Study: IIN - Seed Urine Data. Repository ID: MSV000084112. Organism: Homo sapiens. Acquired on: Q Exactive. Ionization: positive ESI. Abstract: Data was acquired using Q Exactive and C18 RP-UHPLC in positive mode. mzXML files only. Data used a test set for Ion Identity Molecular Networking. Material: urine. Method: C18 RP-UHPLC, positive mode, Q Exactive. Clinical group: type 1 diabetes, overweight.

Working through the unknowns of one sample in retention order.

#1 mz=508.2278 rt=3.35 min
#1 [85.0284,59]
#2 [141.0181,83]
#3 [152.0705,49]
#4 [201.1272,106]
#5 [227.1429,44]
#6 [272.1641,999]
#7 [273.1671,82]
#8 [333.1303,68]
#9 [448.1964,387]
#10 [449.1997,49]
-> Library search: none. Tentative formulas, best first: C24H34N3O9+ (96% of fragment height). Low-mass fragments fit 85.0284 C4H5O2+.

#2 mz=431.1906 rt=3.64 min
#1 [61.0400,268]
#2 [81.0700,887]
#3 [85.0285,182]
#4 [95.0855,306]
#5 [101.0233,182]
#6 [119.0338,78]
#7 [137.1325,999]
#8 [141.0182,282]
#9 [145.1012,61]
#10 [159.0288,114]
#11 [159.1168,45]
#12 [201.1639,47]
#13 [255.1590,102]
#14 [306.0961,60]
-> Ion C20H31O10+, likely [M+H]+ of C20H30O10; structure open. (p = 0.84).
Chance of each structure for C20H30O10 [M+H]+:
  CC1(C)C2CCC1(C)C(OC(=O)CCC(=O)OC1OC(C(=O)O)C(O)C(O)C1O)C2 (in silico) (7%)
  CC12CCC(C1)C(C)(C)C2OC(=O)CCC(=O)OC1OC(C(=O)O)C(O)C(O)C1O (in silico) (3%)
  none of these (90%)
Peak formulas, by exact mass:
  255.1590 C14H23O4+
  201.1639 C15H21+
  159.1168 C12H15+
  159.0288 C6H7O5+
  145.1012 C11H13+
  141.0182 C6H5O4+
  137.1325 C10H17+
  119.0338 C4H7O4+
  101.0233 C4H5O3+
  95.0855 C7H11+
  85.0285 C4H5O2+
  81.0700 C6H9+

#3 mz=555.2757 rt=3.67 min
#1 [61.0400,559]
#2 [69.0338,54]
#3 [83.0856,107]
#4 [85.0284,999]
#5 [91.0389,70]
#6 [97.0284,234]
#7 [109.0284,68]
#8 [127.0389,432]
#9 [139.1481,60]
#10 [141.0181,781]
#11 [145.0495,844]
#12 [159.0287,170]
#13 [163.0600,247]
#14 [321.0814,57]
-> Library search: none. Formula: undetermined. Low-mass fragments fit 139.1481 C10H19+, 127.0389 C6H7O3+, 109.0284 C6H5O2+, 97.0284 C5H5O2+, 91.0389 C3H7O3+, 85.0284 C4H5O2+, 83.0856 C6H11+, 69.0338 C4H5O+.

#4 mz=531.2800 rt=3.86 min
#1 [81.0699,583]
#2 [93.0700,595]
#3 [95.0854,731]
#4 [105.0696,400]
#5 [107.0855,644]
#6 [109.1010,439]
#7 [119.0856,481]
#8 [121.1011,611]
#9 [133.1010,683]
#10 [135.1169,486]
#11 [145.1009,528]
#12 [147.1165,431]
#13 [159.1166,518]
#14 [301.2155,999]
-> Best ion formula, uncertain: C26H43O11+. (p = 0.78).
Peak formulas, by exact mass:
  301.2155 C20H29O2+
  159.1166 C12H15+
  147.1165 C11H15+
  145.1009 C11H13+
  135.1169 C10H15+
  133.1010 C10H13+
  121.1011 C9H13+
  119.0856 C9H11+
  109.1010 C8H13+
  107.0855 C8H11+
  105.0696 C8H9+
  95.0854 C7H11+
  93.0700 C7H9+
  81.0699 C6H9+

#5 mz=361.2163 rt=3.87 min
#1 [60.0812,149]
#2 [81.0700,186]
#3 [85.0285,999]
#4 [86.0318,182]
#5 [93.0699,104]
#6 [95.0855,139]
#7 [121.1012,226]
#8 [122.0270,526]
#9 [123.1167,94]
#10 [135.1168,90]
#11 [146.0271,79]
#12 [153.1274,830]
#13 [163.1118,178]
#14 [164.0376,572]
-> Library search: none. Formula: undetermined. Low-mass fragments fit 163.1118 C11H15O+, 153.1274 C10H17O+, 135.1168 C10H15+, 123.1167 C9H15+, 121.1012 C9H13+, 95.0855 C7H11+, 93.0699 C7H9+, 85.0285 C4H5O2+, 81.0700 C6H9+, 60.0812 C3H10N+. Often a marker: 85.0285 (the acylcarnitine marker); isomers are possible.

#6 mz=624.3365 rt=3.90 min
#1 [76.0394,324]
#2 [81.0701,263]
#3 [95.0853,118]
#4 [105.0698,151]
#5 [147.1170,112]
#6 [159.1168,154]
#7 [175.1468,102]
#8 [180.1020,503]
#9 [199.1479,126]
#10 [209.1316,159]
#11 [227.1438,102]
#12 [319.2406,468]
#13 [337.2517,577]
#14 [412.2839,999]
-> [M+H-H2O]+ of C32H51NO12; a weak lead is CC(CCC(=O)NCC(=O)O)C1CCC2C3C(O)CC4CC(OC5OC(C(=O)O)C(O)C(O)C5O)CCC4(C)C3CC(O)C12C or something close to it. (p = 0.51).
Chance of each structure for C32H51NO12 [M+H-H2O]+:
  CC(CCC(=O)NCC(=O)O)C1CCC2C3C(O)CC4CC(OC5OC(C(=O)O)C(O)C(O)C5O)CCC4(C)C3CC(O)C12C (12%)
  CC(CCC(=O)NCC(=O)O)C1CCC2C3C(O)CC4CC(O)CCC4(C)C3CC(OC3OC(C(=O)O)C(O)C(O)C3O)C12C (in silico) (6%)
  CC(CCC(=O)NCC(=O)O)C1CCC2C3CCC4CC(OC5OC(C(=O)O)C(O)C(O)C5O)CC(O)C4(C)C3CC(O)C12C (5%)
  none of these (77%)
Peak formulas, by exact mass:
  412.2839 C26H38NO3+
  337.2517 C24H33O+
  319.2406 C24H31+
  227.1438 C16H19O+
  209.1316 C16H17+
  199.1479 C15H19+
  180.1020 C10H14NO2+
  159.1168 C12H15+
  147.1170 C11H15+
  105.0698 C8H9+
  95.0853 C7H11+
  81.0701 C6H9+
  76.0394 C2H6NO2+

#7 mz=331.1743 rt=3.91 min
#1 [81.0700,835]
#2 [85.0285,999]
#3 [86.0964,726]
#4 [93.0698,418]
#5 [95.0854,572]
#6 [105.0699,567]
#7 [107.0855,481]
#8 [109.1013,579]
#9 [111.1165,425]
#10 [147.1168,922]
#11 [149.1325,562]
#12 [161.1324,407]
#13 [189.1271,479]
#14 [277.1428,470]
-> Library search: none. Formula: undetermined. Losses from the precursor: 3 H2O to 277.1428. Low-mass fragments fit 161.1324 C12H17+, 149.1325 C11H17+, 147.1168 C11H15+, 111.1165 C8H15+, 109.1013 C8H13+, 107.0855 C8H11+, 105.0699 C8H9+, 95.0854 C7H11+, 93.0698 C7H9+, 86.0964 C5H12N+, 85.0285 C4H5O2+, 81.0700 C6H9+. Often a marker: 86.0964 (leucine or isoleucine immonium); isomers are possible.

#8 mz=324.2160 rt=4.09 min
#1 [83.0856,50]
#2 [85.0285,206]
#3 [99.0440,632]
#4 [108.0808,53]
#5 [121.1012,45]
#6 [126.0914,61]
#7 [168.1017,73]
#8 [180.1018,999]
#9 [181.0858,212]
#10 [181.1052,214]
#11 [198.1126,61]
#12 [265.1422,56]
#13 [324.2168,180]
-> Best ion formula, uncertain: C18H30NO4+. (p = 0.80).
Peak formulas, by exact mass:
  324.2168 C18H30NO4+ (precursor)
  265.1422 C15H21O4+ (loss of C3H9N)
  198.1126 C10H16NO3+
  181.0858 C10H13O3+
  180.1018 C10H14NO2+
  168.1017 C9H14NO2+
  126.0914 C7H12NO+
  121.1012 C9H13+
  108.0808 C7H10N+
  99.0440 C5H7O2+
  85.0285 C4H5O2+
  83.0856 C6H11+

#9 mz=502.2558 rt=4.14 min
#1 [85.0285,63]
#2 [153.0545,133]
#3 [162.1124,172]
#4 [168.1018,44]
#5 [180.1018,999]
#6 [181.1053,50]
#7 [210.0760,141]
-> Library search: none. Formula: undetermined. Low-mass fragments fit 162.1124 C7H16NO3+, 153.0545 C8H9O3+, 85.0285 C4H5O2+.

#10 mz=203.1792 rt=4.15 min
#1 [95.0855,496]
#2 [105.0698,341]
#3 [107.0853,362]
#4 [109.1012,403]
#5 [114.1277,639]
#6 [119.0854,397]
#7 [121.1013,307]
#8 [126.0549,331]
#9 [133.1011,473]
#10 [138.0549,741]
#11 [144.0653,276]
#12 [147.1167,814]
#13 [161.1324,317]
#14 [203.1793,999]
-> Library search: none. Formula: undetermined. Losses from the precursor: C3H6 to 161.1324, C4H8 to 147.1167. Low-mass fragments fit 161.1324 C12H17+, 147.1167 C11H15+, 133.1011 C10H13+, 121.1013 C9H13+, 119.0854 C9H11+, 109.1012 C8H13+, 107.0853 C8H11+, 105.0698 C8H9+, 95.0855 C7H11+.

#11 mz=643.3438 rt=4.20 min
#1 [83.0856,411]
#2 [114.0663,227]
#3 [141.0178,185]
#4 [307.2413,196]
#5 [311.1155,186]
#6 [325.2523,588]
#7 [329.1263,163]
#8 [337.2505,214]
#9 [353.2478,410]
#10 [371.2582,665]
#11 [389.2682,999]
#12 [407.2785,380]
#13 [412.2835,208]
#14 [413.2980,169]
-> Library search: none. Formula: undetermined. Low-mass fragments fit 83.0856 C6H11+.

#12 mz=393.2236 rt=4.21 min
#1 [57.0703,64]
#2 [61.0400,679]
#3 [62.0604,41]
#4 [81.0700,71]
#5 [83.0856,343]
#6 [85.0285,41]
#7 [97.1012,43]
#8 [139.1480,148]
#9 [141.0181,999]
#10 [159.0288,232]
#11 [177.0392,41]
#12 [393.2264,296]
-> Best ion formula, uncertain: C22H33O6+. (p = 0.61).
Peak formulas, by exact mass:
  393.2264 C22H33O6+ (precursor)
  177.0392 C6H9O6+
  159.0288 C6H7O5+
  141.0181 C6H5O4+
  139.1480 C10H19+
  97.1012 C7H13+
  85.0285 C4H5O2+
  83.0856 C6H11+
  81.0700 C6H9+
  57.0703 C4H9+

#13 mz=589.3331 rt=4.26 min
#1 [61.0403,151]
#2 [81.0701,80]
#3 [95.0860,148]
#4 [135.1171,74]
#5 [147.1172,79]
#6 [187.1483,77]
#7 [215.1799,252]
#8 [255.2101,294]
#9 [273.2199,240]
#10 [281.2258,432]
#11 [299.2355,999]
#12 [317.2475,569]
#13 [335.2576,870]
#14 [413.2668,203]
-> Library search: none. Formula: undetermined. Low-mass fragments fit 147.1172 C11H15+, 135.1171 C10H15+, 95.0860 C7H11+, 81.0701 C6H9+.

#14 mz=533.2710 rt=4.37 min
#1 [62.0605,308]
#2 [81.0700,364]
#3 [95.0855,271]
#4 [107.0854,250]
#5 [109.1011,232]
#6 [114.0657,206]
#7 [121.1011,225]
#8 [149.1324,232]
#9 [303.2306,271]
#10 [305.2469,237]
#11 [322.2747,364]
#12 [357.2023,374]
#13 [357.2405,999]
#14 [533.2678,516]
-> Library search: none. Formula: undetermined. Losses from the precursor: C6H8O6 to 357.2405. Low-mass fragments fit 149.1324 C11H17+, 121.1011 C9H13+, 114.0657 C4H8N3O+, 109.1011 C8H13+, 107.0854 C8H11+, 95.0855 C7H11+, 81.0700 C6H9+, 62.0605 C2H8NO+.

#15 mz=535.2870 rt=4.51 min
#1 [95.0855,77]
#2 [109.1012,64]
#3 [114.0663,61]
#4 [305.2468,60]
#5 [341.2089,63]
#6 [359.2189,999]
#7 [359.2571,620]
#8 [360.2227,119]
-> Ion C27H44NaO9+, likely [M+Na]+ of C27H44O9; structure open. (p = 0.75).
Peak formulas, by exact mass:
  359.2189 C20H32NaO4+
  341.2089 C20H30NaO3+
  305.2468 C20H33O2+
  109.1012 C8H13+
  95.0855 C7H11+
